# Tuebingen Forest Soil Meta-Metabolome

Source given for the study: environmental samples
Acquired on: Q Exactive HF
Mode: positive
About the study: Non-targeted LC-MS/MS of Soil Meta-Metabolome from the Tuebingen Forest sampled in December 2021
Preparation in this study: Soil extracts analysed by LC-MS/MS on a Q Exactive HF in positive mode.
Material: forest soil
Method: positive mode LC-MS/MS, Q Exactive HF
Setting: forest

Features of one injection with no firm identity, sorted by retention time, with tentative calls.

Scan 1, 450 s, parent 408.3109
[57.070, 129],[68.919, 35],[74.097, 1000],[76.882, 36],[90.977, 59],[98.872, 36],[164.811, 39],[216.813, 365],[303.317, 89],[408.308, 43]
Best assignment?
Composition C24H42NO4+; not identified further.
Peak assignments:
  57.070 C4H9+
  74.097 C4H12N+
  408.308 precursor
Chance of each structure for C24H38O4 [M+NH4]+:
  Dioctyl Phthalate, CCCCCCCCOC(=O)c1ccccc1C(=O)OCCCCCCCC (0.26)
  Diisooctyl phthalate, CC(C)CCCCCOC(=O)c1ccccc1C(=O)OCCCCCC(C)C (0.04)
  something else (0.70)

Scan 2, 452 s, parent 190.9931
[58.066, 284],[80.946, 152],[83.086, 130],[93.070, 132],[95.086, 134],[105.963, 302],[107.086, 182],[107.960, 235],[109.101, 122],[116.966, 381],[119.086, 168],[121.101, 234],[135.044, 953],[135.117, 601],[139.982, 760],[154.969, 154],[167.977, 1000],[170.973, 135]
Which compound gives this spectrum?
Reads as inorganic or metal-containing ion.

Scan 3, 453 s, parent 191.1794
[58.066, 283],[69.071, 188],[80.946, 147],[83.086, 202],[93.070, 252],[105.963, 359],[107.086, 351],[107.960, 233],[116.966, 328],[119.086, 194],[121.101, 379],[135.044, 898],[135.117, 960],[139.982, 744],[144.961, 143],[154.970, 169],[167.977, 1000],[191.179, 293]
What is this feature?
Best ion formula, uncertain: C14H23+. Much of the strong signal is not assigned to this ion.

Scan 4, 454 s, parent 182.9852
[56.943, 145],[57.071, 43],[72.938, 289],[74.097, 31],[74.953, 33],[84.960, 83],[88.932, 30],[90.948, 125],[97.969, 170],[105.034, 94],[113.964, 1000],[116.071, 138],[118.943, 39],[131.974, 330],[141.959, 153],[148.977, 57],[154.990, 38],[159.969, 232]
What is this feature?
Reads as inorganic or metal-containing ion.

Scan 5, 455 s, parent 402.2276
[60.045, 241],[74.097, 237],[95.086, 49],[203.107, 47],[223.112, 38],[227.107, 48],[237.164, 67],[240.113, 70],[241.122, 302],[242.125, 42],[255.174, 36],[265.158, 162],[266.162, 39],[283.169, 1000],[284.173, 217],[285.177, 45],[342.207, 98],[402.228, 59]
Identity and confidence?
Likely formula C23H31NO5 ([M+H]+, ion C23H32NO5+).
Peak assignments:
  60.045 C2H6NO+
  74.097 C4H12N+
  95.086 C7H11+
  203.107 C13H15O2+
  227.107 C15H15O2+
  237.164 C18H21+
  241.122 C16H17O2+
  283.169 C19H23O2+
  342.207 C21H28NO3+
  402.228 precursor

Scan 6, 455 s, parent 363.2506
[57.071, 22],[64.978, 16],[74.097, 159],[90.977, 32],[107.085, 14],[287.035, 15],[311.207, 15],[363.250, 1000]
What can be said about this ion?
Composition C20H36NaO4+; not identified further. This scan alone may not settle the call.

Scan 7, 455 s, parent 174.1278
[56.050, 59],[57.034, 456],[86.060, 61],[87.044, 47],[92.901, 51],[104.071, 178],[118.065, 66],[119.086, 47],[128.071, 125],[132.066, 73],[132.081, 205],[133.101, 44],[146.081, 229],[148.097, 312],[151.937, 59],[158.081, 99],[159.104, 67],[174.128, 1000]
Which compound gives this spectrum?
Best ion formula, uncertain: C12H16N+.

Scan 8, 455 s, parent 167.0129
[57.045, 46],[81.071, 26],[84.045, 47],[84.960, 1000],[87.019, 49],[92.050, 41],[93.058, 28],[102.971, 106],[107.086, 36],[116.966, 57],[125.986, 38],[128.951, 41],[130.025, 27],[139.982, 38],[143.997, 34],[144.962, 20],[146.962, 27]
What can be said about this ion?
Reads as inorganic or metal-containing ion. This scan alone may not settle the call.

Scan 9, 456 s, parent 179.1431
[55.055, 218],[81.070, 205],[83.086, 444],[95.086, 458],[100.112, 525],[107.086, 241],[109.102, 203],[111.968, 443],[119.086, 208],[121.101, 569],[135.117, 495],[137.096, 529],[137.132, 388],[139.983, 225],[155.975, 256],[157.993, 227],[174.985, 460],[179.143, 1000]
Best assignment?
Likely formula C12H18O ([M+H]+, ion C12H19O+).
Peak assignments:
  55.055 C4H7+
  81.070 C6H9+
  83.086 C6H11+
  95.086 C7H11+
  107.086 C8H11+
  109.102 C8H13+
  119.086 C9H11+
  121.101 C9H13+
  135.117 C10H15+
  137.096 C9H13O+
  137.132 C10H17+
  179.143 precursor

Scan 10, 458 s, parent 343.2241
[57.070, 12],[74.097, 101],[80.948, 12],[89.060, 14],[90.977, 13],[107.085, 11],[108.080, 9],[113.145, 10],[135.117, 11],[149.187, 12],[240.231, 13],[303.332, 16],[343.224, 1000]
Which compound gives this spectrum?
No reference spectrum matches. No formula scored well. Fragments with one fitting formula: 135.117 C10H15+, 107.085 C8H11+, 89.060 C4H9O2+, 74.097 C4H12N+.

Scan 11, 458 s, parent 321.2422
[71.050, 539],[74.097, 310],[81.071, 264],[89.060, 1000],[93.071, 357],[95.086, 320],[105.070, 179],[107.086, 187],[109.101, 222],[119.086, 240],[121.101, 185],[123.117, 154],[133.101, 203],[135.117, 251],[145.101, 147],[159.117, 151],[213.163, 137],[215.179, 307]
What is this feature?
Likely formula C20H32O3 ([M+H]+, ion C20H33O3+).
Peak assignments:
  71.050 C4H7O+
  81.071 C6H9+
  93.071 C7H9+
  95.086 C7H11+
  105.070 C8H9+
  107.086 C8H11+
  109.101 C8H13+
  119.086 C9H11+
  121.101 C9H13+
  123.117 C9H15+
  133.101 C10H13+
  135.117 C10H15+
  145.101 C11H13+
  159.117 C12H15+
  215.179 C16H23+

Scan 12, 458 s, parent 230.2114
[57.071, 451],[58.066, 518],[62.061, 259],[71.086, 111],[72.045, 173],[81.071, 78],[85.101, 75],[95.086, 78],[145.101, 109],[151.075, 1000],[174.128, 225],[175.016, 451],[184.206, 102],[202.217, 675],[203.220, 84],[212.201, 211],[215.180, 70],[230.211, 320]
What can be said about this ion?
Likely formula C13H27NO2 ([M+H]+, ion C13H28NO2+).
Peak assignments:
  57.071 C4H9+
  58.066 C3H8N+
  62.061 C2H8NO+
  71.086 C5H11+
  72.045 C3H6NO+
  81.071 C6H9+
  85.101 C6H13+
  95.086 C7H11+
  184.206 C12H26N+
  202.217 C12H28NO+
  212.201 C13H26NO+
  230.211 precursor
Chance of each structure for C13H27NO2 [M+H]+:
  CCCCCCCCCCN(C=O)CCO (in silico) (0.15)
  something else (0.85)

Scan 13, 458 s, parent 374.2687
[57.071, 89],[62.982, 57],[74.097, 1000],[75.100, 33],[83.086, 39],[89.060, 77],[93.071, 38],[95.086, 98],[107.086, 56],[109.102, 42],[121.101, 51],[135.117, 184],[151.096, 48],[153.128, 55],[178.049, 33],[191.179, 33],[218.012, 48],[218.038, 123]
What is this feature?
Best ion formula, uncertain: C23H36NO3+.
Peak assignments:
  57.071 C4H9+
  74.097 C4H12N+
  95.086 C7H11+
  107.086 C8H11+
  109.102 C8H13+
  121.101 C9H13+
  135.117 C10H15+
  153.128 C10H17O+
Chance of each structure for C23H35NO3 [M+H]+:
  CC(C)CNC(=O)C1CC2C3CCC4OC(=O)C=CC4(C)C3CCC2(C)C1 (0.05)
  CCN(CC)C(=O)C1CCC2C3CCC4OC(=O)C=CC4(C)C3CCC12C (0.05)
  CCCCCc1cc(O)c(C2C=C(C)CCC2)c(O)c1C(=O)N(CC)CC (0.04)
  something else (0.86)

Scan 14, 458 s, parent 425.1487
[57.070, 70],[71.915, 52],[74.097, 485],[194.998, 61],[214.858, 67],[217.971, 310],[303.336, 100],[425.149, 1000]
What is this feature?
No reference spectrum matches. No formula scored well. Fragments with one fitting formula: 74.097 C4H12N+, 57.070 C4H9+.

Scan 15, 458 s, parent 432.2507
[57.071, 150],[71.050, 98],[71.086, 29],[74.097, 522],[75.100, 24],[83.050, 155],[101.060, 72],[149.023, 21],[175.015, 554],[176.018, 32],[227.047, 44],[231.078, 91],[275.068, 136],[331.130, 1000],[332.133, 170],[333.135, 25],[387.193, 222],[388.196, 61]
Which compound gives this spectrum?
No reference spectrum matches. No formula scored well. Losses from the precursor: C2H7N to 387.193. Fragments with one fitting formula: 101.060 C5H9O2+, 83.050 C5H7O+, 74.097 C4H12N+, 71.050 C4H7O+.

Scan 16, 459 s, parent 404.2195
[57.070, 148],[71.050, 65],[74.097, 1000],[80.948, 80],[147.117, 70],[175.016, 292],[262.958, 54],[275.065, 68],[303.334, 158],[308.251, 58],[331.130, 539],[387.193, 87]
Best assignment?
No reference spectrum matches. No formula scored well. Fragments with one fitting formula: 147.117 C11H15+, 74.097 C4H12N+, 71.050 C4H7O+, 57.070 C4H9+.

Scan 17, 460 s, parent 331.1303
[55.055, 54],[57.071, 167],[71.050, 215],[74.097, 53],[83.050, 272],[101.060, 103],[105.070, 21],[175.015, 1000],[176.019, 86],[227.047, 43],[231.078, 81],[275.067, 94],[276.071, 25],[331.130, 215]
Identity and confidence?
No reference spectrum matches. No formula scored well. Fragments with one fitting formula: 101.060 C5H9O2+, 83.050 C5H7O+, 74.097 C4H12N+, 71.050 C4H7O+.

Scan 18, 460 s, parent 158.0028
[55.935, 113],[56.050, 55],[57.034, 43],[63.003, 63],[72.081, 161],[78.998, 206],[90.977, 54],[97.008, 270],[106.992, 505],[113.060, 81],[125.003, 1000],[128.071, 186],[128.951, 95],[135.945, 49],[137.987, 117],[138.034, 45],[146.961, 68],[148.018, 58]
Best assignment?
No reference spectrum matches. No formula scored well.

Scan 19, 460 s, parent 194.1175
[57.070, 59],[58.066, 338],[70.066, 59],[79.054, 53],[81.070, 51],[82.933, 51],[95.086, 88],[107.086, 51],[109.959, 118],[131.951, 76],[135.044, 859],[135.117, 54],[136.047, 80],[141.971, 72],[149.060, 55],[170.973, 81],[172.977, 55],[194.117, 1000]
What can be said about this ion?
Likely formula C11H15NO2 ([M+H]+, ion C11H16NO2+).
Peak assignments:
  57.070 C4H9+
  58.066 C3H8N+
  70.066 C4H8N+
  79.054 C6H7+
  81.070 C6H9+
  95.086 C7H11+
  107.086 C8H11+
  135.044 C8H7O2+
  135.117 C10H15+
  149.060 C9H9O2+
  194.117 precursor

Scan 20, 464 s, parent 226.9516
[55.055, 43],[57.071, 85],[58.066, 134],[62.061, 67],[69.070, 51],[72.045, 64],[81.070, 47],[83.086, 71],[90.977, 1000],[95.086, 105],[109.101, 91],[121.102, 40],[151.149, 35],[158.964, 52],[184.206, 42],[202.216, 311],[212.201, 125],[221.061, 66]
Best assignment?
Probably not a sample metabolite as such: salt cluster ion, C3HO4F3Na3+. This scan alone may not settle the call.

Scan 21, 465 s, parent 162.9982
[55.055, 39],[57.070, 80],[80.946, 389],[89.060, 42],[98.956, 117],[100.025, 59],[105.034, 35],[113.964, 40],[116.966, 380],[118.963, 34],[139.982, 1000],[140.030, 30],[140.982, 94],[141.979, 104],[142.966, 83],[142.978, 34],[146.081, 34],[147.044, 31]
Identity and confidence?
Reads as inorganic or metal-containing ion.

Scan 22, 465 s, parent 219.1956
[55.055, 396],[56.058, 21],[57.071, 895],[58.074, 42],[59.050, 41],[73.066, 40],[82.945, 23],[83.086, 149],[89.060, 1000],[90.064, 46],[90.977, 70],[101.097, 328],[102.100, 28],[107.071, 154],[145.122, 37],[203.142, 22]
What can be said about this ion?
[M+H]+ of C12H26O3, probably 1-[2-(2-butoxyethoxy)ethoxy]butane, CCCCOCCOCCOCCCC. Likely class: Organooxygen compounds.
Peak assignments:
  55.055 C4H7+
  57.071 C4H9+
  59.050 C3H7O+
  73.066 C4H9O+
  83.086 C6H11+
  101.097 C6H13O+
  107.071 C4H11O3+
Chance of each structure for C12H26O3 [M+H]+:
  1-[2-(2-butoxyethoxy)ethoxy]butane, CCCCOCCOCCOCCCC (0.71)
  something else (0.29)

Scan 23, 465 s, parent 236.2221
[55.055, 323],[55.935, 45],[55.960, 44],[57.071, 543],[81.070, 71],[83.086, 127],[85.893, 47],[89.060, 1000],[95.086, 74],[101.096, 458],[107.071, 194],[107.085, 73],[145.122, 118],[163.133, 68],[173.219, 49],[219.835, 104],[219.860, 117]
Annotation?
[M+NH4]+ of C12H26O3, probably 1-[2-(2-butoxyethoxy)ethoxy]butane, CCCCOCCOCCOCCCC. Likely class: Organooxygen compounds.
Peak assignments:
  55.055 C4H7+
  57.071 C4H9+
  81.070 C6H9+
  83.086 C6H11+
  95.086 C7H11+
  101.096 C6H13O+
  107.071 C4H11O3+
  107.085 C8H11+
  163.133 C8H19O3+
Chance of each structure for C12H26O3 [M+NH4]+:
  1-[2-(2-butoxyethoxy)ethoxy]butane, CCCCOCCOCCOCCCC (0.74)
  something else (0.26)

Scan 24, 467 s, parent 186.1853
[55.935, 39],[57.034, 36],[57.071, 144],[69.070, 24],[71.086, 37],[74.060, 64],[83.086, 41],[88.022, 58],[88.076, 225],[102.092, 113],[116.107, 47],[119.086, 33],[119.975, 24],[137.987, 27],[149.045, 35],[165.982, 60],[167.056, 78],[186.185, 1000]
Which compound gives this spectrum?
Likely formula C11H23NO ([M+H]+, ion C11H24NO+).
Peak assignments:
  57.034 C3H5O+
  57.071 C4H9+
  69.070 C5H9+
  71.086 C5H11+
  74.060 C3H8NO+
  83.086 C6H11+
  88.076 C4H10NO+
  102.092 C5H12NO+
  116.107 C6H14NO+
  186.185 precursor
Chance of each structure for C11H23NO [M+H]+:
  undecanamide, CCCCCCCCCCC(N)=O (0.37)
  something else (0.63)

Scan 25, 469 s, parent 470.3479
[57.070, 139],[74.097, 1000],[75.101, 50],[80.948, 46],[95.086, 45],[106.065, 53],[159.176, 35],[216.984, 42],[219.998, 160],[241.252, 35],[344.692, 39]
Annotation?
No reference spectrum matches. Formula candidates: C26H48NO6+ (53% of fragment height). If C26H48NO6+: main product ions: 106.065 C7H8N+, 95.086 C7H11+, 74.097 C4H12N+, 57.070 C4H9+.
